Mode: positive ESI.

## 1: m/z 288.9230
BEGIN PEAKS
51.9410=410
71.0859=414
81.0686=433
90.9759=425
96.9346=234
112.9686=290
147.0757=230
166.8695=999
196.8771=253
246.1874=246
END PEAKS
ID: Small ions: 71.0859 C5H11+.

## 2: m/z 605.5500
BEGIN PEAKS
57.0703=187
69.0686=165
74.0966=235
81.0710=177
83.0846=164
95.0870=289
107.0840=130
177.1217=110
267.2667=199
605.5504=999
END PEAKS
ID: Best ion formula, uncertain: C39H73O4+. A better scan would help confirm this.

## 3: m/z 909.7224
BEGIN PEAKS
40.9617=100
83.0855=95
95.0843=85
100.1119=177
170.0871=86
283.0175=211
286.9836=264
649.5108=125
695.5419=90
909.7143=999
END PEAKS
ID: Small ions: 100.1119 C6H14N+, 83.0855 C6H11+.

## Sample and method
Sample origin: Homo sapiens
Acquired on: 6545 Q-TOF LC/MS
Data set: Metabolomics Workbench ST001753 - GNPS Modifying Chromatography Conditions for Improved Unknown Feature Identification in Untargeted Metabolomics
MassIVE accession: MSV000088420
